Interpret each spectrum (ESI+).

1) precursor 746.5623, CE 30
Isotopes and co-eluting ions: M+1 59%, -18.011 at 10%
87.0433 (20, C4H7O2+), 89.0596 (100, C4H9O2+), 110.9563 (22), 133.0854 (97, C6H13O3+), 220.9894 (24), 279.0138 (26), 504.8676 (23)
Annotation: Likely formula C37H76O13 ([M+NH4]+, ion C37H80NO13+). tR 22.5 min.
Candidates for C37H76O13 [M+NH4]+, with the chance of each: CCCCCCCCCCCCCOCCOCCOCCOCCOCCOCCOCCOCCOCCOCCOCCOCCO, p=46%; CC(C)CCCCCCCCCCOCCOCCOCCOCCOCCOCCOCCOCCOCCOCCOCCOCCO, p=4%; something else, p=50%

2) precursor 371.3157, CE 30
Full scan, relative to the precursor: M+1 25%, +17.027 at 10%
59.2489 (30), 88.1126 (29), 129.0552 (100, C6H9O3+), 193.5946 (30)
Annotation: Composition C22H43O4+; not identified further. A better scan would help confirm this. tR 22.5 min.

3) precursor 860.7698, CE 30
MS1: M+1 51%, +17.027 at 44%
184.6262 (18), 293.1087 (20), 547.9985 (19), 575.5018 (100, C37H67O4+)
Annotation: Likely formula C54H98O6 ([M+NH4]+, ion C54H102NO6+). Class: Glycerolipids. tR 22.5 min.

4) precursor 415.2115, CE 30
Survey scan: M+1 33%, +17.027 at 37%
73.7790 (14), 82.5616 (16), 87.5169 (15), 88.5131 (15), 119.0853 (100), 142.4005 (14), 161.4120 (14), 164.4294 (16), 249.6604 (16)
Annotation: Tentative composition C24H31O6+. A better scan would help confirm this. Some main peaks are unassigned, so the spectrum may be mixed. tR 22.5 min.

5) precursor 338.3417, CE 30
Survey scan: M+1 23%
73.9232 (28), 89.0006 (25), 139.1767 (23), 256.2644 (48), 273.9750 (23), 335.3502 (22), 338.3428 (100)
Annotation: Tentative composition C22H44NO+. tR 22.5 min.

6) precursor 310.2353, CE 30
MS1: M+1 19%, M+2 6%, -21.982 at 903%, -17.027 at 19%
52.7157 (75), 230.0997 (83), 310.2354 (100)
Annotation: Composition C16H33NNaO3+; not identified further. Another ion of the same compound would help confirm this. Some main peaks are unassigned, so the spectrum may be mixed. tR 22.5 min.

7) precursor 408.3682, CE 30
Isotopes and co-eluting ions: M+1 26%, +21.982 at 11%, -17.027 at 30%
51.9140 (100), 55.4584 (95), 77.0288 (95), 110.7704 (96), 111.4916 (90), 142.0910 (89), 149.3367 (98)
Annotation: Tentative composition C22H50NO5+. A better scan would help confirm this. Some main peaks are unassigned, so the spectrum may be mixed. tR 22.5 min.

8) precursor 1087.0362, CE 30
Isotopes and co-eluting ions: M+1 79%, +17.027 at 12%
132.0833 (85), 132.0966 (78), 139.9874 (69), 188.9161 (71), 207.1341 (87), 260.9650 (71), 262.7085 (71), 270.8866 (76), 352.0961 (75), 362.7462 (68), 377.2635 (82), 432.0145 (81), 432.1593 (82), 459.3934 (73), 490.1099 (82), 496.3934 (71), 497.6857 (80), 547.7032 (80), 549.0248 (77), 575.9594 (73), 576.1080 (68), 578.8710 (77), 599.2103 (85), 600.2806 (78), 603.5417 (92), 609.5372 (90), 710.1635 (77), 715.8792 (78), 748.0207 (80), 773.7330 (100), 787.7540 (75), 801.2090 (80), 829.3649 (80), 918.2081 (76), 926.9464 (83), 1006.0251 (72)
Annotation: Tentative composition C70H136NO6+. Some main peaks are unassigned, so the spectrum may be mixed. tR 22.5 min.

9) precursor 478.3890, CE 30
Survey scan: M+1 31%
88.1119 (100, C5H14N+)
Annotation: Composition C29H52NO4+; not identified further. A better scan would help confirm this. tR 22.5 min.

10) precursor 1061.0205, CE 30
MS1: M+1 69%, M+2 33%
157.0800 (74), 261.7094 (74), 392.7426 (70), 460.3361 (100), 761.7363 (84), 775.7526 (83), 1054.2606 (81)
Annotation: Tentative composition C68H134NO6+. Some main peaks are unassigned, so the spectrum may be mixed. tR 22.5 min.

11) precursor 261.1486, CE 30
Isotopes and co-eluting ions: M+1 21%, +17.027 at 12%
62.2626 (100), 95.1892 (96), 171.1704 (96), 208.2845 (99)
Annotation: Composition C16H21O3+; not identified further. Another ion of the same compound would help confirm this. Some main peaks are unassigned, so the spectrum may be mixed. tR 22.5 min.

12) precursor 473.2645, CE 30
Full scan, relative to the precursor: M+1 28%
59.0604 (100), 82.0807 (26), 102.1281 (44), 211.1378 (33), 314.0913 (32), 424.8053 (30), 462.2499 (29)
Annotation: Tentative composition C26H37N2O6+. tR 22.5 min.

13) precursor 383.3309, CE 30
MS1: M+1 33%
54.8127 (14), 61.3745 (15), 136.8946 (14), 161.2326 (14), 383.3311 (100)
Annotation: Tentative composition C27H43O+. A better scan would help confirm this. tR 22.5 min.

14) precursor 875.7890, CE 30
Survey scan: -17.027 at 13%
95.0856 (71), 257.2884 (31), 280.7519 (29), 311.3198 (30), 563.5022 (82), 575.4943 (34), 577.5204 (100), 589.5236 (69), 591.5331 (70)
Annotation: Composition C55H104NO6+; not identified further. The selected precursor is its M+1 isotope peak. tR 22.5 min.

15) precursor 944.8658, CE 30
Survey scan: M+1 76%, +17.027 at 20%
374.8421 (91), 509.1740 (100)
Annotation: Composition C60H114NO6+; not identified further. A better scan would help confirm this. tR 22.5 min.

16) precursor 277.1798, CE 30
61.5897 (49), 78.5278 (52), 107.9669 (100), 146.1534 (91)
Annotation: Tentative composition C17H25O3+. Another ion of the same compound would help confirm this. Some main peaks are unassigned, so the spectrum may be mixed. The spectrum may be mixed. tR 22.5 min.

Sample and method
Source: Caenorhabditis elegans
MS platform: Thermo Orbitrap ID-X Tribrid
Material: whole worms (day 1 adults)
Genotype: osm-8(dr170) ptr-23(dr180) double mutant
Medium: NGM plates with OP50, 51 mM NaCl
Method: positive mode lipidomics, C18
Time: day 1 adult
Run details: sample source: C.Elegans tissue
Dataset: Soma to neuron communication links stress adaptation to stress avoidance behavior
